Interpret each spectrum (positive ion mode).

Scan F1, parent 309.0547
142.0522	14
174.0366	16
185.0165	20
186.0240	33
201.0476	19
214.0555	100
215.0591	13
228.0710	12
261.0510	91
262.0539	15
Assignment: Losses from the precursor: CH4S to 261.0510. Ranked ion formulas (unconfirmed): C13H13N2O5S+ (score 0.50, explains 93%). The first would be C13H12N2O5S as [M+H]+. If C13H13N2O5S+: peaks explained: 261.0510 C12H9N2O5+, 201.0476 C11H9N2S+, 174.0366 C10H8NS+. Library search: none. Retention time: 750 s.

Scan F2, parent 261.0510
142.0525	15	C9H6N2+•
174.0371	16	C10H8NS+ loss of C3H5NS
185.0168	16
186.0241	12	C10H6N2S+•
201.0480	27	C11H9N2S+ loss of C2H4S
214.0560	100	C12H10N2S+•
215.0595	15
227.0640	10	C13H11N2S+ loss of H2S
228.0712	11	C13H12N2S+•
261.0517	19	C13H13N2S2+ (precursor)
Assignment: Tentative composition C13H13N2S2+. Retention time: 750 s.

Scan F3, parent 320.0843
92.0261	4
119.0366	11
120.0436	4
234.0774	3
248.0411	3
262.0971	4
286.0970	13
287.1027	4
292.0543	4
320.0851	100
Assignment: Losses from the precursor: C2H4 to 292.0543, H2S to 286.0970. Ranked ion formulas (unconfirmed): C15H15FN3O2S+ (score 0.84, explains 90%); C18H14N3OS+ (score 0.15, explains 90%). The first would be C15H14FN3O2S as [M+H]+. If C15H15FN3O2S+: assigned ions: 292.0543 C13H11FN3O2S+, 286.0970 C15H13FN3O2+, 262.0971 C13H13FN3O2+, 120.0436 C7H6NO+. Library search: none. Retention time: 761 s.

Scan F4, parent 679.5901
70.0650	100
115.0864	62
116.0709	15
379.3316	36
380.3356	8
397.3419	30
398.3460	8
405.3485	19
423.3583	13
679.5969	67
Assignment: Fragments with one fitting formula: 116.0709 C5H10NO2+, 115.0864 C5H11N2O+, 70.0650 C4H8N+. Possible markers: 70.0650 (proline immonium). Ranked ion formulas (unconfirmed): C41H80N2O3P+ (score 0.15, explains 82%). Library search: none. Retention time: 762 s.

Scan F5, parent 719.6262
70.0650	96	C4H8N+
115.0865	85	C5H11N2O+
116.0705	17	C5H10NO2+
291.2672	10	C20H35O+
405.3470	62	C25H45N2O2+
406.3504	20
423.3574	54	C25H47N2O3+
424.3615	14
701.6179	9	C44H81N2O4+ loss of H2O
719.6283	100	C44H83N2O5+ (precursor)
Assignment: Likely formula C44H82N2O5 ([M+H]+, ion C44H83N2O5+). Likely class: Carboxylic acids and derivatives. Retention time: 765 s.
Chance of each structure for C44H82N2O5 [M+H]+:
- CCCCCCCCC=CC(CCCCCCCCC(=O)NC(CCCN)C(=O)O)OC(=O)CCCCCCCC=CCCCCCCCCC 13%
- CCCCCCCCC=CCCCCCCCC(CC(=O)NC(CCCN)C(=O)O)OC(=O)CCCCCCCC=CCCCCCCCCC (in silico) 6%
- something else 81%

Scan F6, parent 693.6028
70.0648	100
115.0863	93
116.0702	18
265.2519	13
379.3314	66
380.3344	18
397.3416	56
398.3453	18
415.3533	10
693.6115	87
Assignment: Fragments with one fitting formula: 116.0702 C5H10NO2+, 115.0863 C5H11N2O+, 70.0648 C4H8N+. Possible markers: 70.0648 (proline immonium). No confident formula. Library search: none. Retention time: 775 s.

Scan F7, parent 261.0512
142.0524	14	C9H6N2+•
174.0369	16	C10H8NS+ loss of C3H5NS
185.0166	13
186.0240	12	C10H6N2S+•
201.0479	27	C11H9N2S+ loss of C2H4S
214.0556	100	C12H10N2S+•
215.0592	14
227.0627	10	C13H11N2S+ loss of H2S
228.0709	12	C13H12N2S+•
261.0513	17	C13H13N2S2+ (precursor)
Assignment: Tentative composition C13H13N2S2+. Retention time: 775 s.

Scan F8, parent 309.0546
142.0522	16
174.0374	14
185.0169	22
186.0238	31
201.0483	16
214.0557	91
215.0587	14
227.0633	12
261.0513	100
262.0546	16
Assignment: Losses from the precursor: CH4S to 261.0513. Ranked ion formulas (unconfirmed): C13H13N2O5S+ (score 0.53, explains 92%). The first would be C13H12N2O5S as [M+H]+. If C13H13N2O5S+: fragments: 261.0513 C12H9N2O5+, 201.0483 C11H9N2S+, 174.0374 C10H8NS+. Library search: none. Retention time: 778 s.

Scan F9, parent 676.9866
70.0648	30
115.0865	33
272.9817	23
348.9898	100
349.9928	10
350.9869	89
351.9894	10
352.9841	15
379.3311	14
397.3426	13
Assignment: Fragments with one fitting formula: 115.0865 C5H11N2O+, 70.0648 C4H8N+. Possible markers: 70.0648 (proline immonium). No confident formula. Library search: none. Retention time: 795 s.

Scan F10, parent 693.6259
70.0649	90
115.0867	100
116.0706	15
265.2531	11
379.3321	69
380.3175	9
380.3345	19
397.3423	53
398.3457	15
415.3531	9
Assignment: Fragments with one fitting formula: 116.0706 C5H10NO2+, 115.0867 C5H11N2O+, 70.0649 C4H8N+. Possible markers: 70.0649 (proline immonium). Ranked ion formulas (unconfirmed): C41H81N4O4+ (score 0.08, explains 81%). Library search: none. Retention time: 802 s.

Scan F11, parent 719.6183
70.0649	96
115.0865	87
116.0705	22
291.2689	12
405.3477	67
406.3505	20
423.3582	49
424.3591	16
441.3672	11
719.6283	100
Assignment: Fragments with one fitting formula: 116.0705 C5H10NO2+, 115.0865 C5H11N2O+, 70.0649 C4H8N+. Possible markers: 70.0649 (proline immonium). No confident formula. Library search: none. Retention time: 804 s.

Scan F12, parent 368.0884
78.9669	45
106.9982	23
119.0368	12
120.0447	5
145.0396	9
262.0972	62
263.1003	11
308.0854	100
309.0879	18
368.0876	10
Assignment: Ranked ion formulas (unconfirmed): C16H19FN3O2S2+ (score 0.78, explains 95%). The first would be C16H18FN3O2S2 as [M+H]+. If C16H19FN3O2S2+: peaks explained: 308.0854 C14H15FN3O2S+, 262.0972 C13H13FN3O2+, 145.0396 C8H5N2O+, 106.9982 C3H7S2+, 78.9669 CH3S2+. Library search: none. Retention time: 805 s.

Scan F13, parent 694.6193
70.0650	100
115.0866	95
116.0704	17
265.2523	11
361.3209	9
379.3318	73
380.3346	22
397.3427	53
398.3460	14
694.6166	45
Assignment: Fragments with one fitting formula: 116.0704 C5H10NO2+, 115.0866 C5H11N2O+, 70.0650 C4H8N+. Possible markers: 70.0650 (proline immonium). No confident formula. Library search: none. Retention time: 811 s.

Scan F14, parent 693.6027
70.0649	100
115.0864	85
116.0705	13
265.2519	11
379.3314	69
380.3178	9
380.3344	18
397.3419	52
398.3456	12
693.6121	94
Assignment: Fragments with one fitting formula: 116.0705 C5H10NO2+, 115.0864 C5H11N2O+, 70.0649 C4H8N+. Possible markers: 70.0649 (proline immonium). No confident formula. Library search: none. Retention time: 819 s.

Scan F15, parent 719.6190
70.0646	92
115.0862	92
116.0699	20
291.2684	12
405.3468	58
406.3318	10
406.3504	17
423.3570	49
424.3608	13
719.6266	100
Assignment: Fragments with one fitting formula: 116.0699 C5H10NO2+, 115.0862 C5H11N2O+, 70.0646 C4H8N+. Possible markers: 70.0646 (proline immonium). No confident formula. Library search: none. Retention time: 850 s.

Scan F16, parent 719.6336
70.0649	87	C4H8N+
115.0865	77	C5H11N2O+
116.0707	19	C5H10NO2+
291.2674	8	C20H35O+
405.3470	67	C25H45N2O2+
406.3502	18
423.3577	44	C25H47N2O3+
424.3622	14
701.6165	6	C44H81N2O4+ loss of H2O
719.6266	100	C44H83N2O5+ (precursor)
Assignment: Tentative composition C44H83N2O5+. This scan alone may not settle the call. Retention time: 852 s.
Chance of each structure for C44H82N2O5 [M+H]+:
- CCCCCCCCC=CC(CCCCCCCCC(=O)NC(CCCN)C(=O)O)OC(=O)CCCCCCCC=CCCCCCCCCC 8%
- CCCCCCCCC=CCCCCCCCC(CC(=O)NC(CCCN)C(=O)O)OC(=O)CCCCCCCC=CCCCCCCCCC (in silico) 4%
- something else 88%

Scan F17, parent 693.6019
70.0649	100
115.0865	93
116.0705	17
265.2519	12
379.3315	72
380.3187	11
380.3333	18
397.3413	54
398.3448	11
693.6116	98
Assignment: Fragments with one fitting formula: 116.0705 C5H10NO2+, 115.0865 C5H11N2O+, 70.0649 C4H8N+. Possible markers: 70.0649 (proline immonium). No confident formula. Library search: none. Retention time: 855 s.

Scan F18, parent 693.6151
70.0649	87	C4H8N+
115.0864	100	C5H11N2O+
116.0703	15	C5H10NO2+
265.2519	13	C18H33O+
379.3318	68	C23H43N2O2+
380.3168	10	C23H42NO3+
380.3346	17
397.3421	51	C23H45N2O3+
398.3455	15
693.6127	81	C42H81N2O5+ (precursor)
Assignment: Likely formula C42H80N2O5 ([M+H]+, ion C42H81N2O5+). Likely class: Carboxylic acids and derivatives. Retention time: 858 s.
Chance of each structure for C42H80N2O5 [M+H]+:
- CCCCCCCCCCCCCCCC(CC(=O)NC(CCCN)C(=O)O)OC(=O)CCCCCCCCCC1CC1CCCCCC 30%
- CCCCCCCCCC=CCCCCCCCC(=O)OC(CCCCCCCCC)CCCCCCCC(=O)NC(CCCN)C(=O)O 6%
- CCCCCCCCC=CCCCCCCCCC(=O)OC(CCCCCCCCCCCCCCC)CC(=O)NC(CCCN)C(=O)O (in silico) 3%
- something else 61%

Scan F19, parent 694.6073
70.0649	100	C4H8N+
115.0866	94	C5H11N2O+
116.0707	18	C5H10NO2+
265.2522	12	C18H33O+
379.3319	72	C23H43N2O2+
380.3171	11	C23H42NO3+
380.3353	21
397.3421	61	C23H45N2O3+
398.3454	12
694.6162	47	C41H80N3O5+ (precursor)
Assignment: Likely formula C41H76N2O5 ([M+NH4]+, ion C41H80N3O5+). Retention time: 864 s.
Chance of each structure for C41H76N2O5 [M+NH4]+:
- CCCCCC=CCC=CCCCCCCCC(=O)OC(CCCCCCCCC)CCCCCCCC(=O)NC(CCCN)C(=O)O 8%
- CCCCCC=CCC=CCCCCCCCC(=O)OC(CCCCCCCCCCCCCCC)CC(=O)NC(CCCN)C(=O)O (in silico) 4%
- CCCCC=CCC=CCCCCCCCC(=O)OC(CCCCCCCCCC)CCCCCCCC(=O)NC(CCCN)C(=O)O 4%
- something else 84%

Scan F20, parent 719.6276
70.0650	92	C4H8N+
115.0866	80	C5H11N2O+
116.0707	20	C5H10NO2+
291.2683	11	C20H35O+
405.3475	63	C25H45N2O2+
406.3509	15
423.3586	46	C25H47N2O3+
424.3622	15
701.6195	10	C44H81N2O4+ loss of H2O
719.6288	100	C44H83N2O5+ (precursor)
Assignment: Likely formula C44H82N2O5 ([M+H]+, ion C44H83N2O5+). Likely class: Carboxylic acids and derivatives. Retention time: 891 s.
Chance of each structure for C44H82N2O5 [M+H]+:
- CCCCCCCCC=CC(CCCCCCCCC(=O)NC(CCCN)C(=O)O)OC(=O)CCCCCCCC=CCCCCCCCCC 13%
- CCCCCCCCC=CCCCCCCCC(CC(=O)NC(CCCN)C(=O)O)OC(=O)CCCCCCCC=CCCCCCCCCC (in silico) 6%
- something else 81%

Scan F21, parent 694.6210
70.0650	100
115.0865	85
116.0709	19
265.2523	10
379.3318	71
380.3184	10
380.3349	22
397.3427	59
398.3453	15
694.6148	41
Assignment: Tentatively CCCCCCCCCCC=CCCCCCCCCCCCC(=O)OC(CCCCCC)CCCCCC(=O)NC(CCCN)C(=O)O or a related isomer (C42H80N2O5, [M+H]+). Likely class: Carboxylic acids and derivatives. What was isolated is the M+1 isotope of that ion. Retention time: 895 s.

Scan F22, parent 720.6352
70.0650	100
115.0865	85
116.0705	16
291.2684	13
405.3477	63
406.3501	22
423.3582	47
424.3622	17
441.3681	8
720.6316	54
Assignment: Fragments with one fitting formula: 116.0705 C5H10NO2+, 115.0865 C5H11N2O+, 70.0650 C4H8N+. Possible markers: 70.0650 (proline immonium). No confident formula. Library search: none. Retention time: 902 s.

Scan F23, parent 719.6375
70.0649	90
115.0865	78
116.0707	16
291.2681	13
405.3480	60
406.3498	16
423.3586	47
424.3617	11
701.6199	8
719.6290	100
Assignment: Fragments with one fitting formula: 116.0707 C5H10NO2+, 115.0865 C5H11N2O+, 70.0649 C4H8N+. Possible markers: 70.0649 (proline immonium). No confident formula. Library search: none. Retention time: 915 s.

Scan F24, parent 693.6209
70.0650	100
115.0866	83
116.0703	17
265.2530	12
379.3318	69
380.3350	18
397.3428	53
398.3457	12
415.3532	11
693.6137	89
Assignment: Fragments with one fitting formula: 116.0703 C5H10NO2+, 115.0866 C5H11N2O+, 70.0650 C4H8N+. Possible markers: 70.0650 (proline immonium). No confident formula. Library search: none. Retention time: 916 s.

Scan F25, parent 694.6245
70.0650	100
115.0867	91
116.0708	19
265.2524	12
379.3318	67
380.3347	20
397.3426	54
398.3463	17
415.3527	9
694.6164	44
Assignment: Fragments with one fitting formula: 116.0708 C5H10NO2+, 115.0867 C5H11N2O+, 70.0650 C4H8N+. Possible markers: 70.0650 (proline immonium). Ranked ion formulas (unconfirmed): C45H80N3O2+ (score 0.42, explains 71%). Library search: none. Retention time: 922 s.

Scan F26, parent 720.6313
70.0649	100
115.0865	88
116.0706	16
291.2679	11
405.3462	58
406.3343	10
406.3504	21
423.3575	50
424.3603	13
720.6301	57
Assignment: Tentatively CCCCCCCC=CCC=CCCCCCCCCCCCCCC(=O)OC(CCCCCC)CCCCCC(=O)NC(CCCN)C(=O)O or a related isomer (C44H82N2O5, [M+H]+). Likely class: Carboxylic acids and derivatives. What was isolated is the M+1 isotope of that ion. Retention time: 937 s.

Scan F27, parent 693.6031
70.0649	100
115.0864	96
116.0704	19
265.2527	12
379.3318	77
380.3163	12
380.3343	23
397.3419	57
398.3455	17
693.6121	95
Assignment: Fragments with one fitting formula: 116.0704 C5H10NO2+, 115.0864 C5H11N2O+, 70.0649 C4H8N+. Possible markers: 70.0649 (proline immonium). No confident formula. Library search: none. Retention time: 941 s.

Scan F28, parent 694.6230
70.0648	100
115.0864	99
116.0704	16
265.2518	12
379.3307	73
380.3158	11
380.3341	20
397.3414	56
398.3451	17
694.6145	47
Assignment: Fragments with one fitting formula: 116.0704 C5H10NO2+, 115.0864 C5H11N2O+, 70.0648 C4H8N+. Possible markers: 70.0648 (proline immonium). No confident formula. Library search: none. Retention time: 952 s.

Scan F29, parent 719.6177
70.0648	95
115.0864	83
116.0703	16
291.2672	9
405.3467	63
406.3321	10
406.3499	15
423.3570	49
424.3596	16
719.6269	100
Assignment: Fragments with one fitting formula: 116.0703 C5H10NO2+, 115.0864 C5H11N2O+, 70.0648 C4H8N+. Possible markers: 70.0648 (proline immonium). No confident formula. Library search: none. Retention time: 958 s.

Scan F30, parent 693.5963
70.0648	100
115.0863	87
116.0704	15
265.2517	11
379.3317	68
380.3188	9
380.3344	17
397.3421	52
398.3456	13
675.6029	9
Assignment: Fragments with one fitting formula: 116.0704 C5H10NO2+, 115.0863 C5H11N2O+, 70.0648 C4H8N+. Possible markers: 70.0648 (proline immonium). No confident formula. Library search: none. Retention time: 963 s.

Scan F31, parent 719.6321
70.0648	89	C4H8N+
115.0864	73	C5H11N2O+
116.0703	17	C5H10NO2+
291.2671	10	C20H35O+
405.3465	56	C25H45N2O2+
406.3336	8	C25H44NO3+
406.3497	15
423.3570	44	C25H47N2O3+
424.3596	12
719.6268	100	C44H83N2O5+ (precursor)
Assignment: Likely formula C44H82N2O5 ([M+H]+, ion C44H83N2O5+). Likely class: Carboxylic acids and derivatives. Retention time: 983 s.
Chance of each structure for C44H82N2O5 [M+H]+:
- CCCCCCCCC=CC(CCCCCCCCC(=O)NC(CCCN)C(=O)O)OC(=O)CCCCCCCC=CCCCCCCCCC 13%
- CCCCCCCCC=CCCCCCCCC(CC(=O)NC(CCCN)C(=O)O)OC(=O)CCCCCCCC=CCCCCCCCCC (in silico) 6%
- something else 81%

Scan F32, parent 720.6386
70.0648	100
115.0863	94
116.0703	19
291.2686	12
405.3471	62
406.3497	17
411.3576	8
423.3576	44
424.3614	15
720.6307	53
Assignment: Fragments with one fitting formula: 116.0703 C5H10NO2+, 115.0863 C5H11N2O+, 70.0648 C4H8N+. Possible markers: 70.0648 (proline immonium). No confident formula. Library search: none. Retention time: 1004 s.

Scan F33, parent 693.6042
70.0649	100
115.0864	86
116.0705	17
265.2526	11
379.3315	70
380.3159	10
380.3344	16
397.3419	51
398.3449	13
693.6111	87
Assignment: Fragments with one fitting formula: 116.0705 C5H10NO2+, 115.0864 C5H11N2O+, 70.0649 C4H8N+. Possible markers: 70.0649 (proline immonium). No confident formula. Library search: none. Retention time: 1007 s.

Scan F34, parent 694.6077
70.0648	94	C4H8N+
115.0864	100	C5H11N2O+
116.0706	17	C5H10NO2+
265.2516	10	C18H33O+
379.3313	66	C23H43N2O2+
380.3178	10
380.3337	21
397.3421	55	C23H45N2O3+
398.3456	16
694.6147	40	C41H80N3O5+ (precursor)
Assignment: Likely formula C41H76N2O5 ([M+NH4]+, ion C41H80N3O5+). Retention time: 1014 s.
Chance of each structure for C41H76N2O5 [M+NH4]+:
- CCCCCC=CCC=CCCCCCCCC(=O)OC(CCCCCCCCC)CCCCCCCC(=O)NC(CCCN)C(=O)O 8%
- CCCCCC=CCC=CCCCCCCCC(=O)OC(CCCCCCCCCCCCCCC)CC(=O)NC(CCCN)C(=O)O (in silico) 4%
- CCCCC=CCC=CCCCCCCCC(=O)OC(CCCCCCCCCC)CCCCCCCC(=O)NC(CCCN)C(=O)O 4%
- something else 84%

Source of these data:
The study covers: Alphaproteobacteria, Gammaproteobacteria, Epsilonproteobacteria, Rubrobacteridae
MS platform: maXis
Method: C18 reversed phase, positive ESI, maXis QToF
Extract: acetone extract of biomass
Material: bacterial cells
Study: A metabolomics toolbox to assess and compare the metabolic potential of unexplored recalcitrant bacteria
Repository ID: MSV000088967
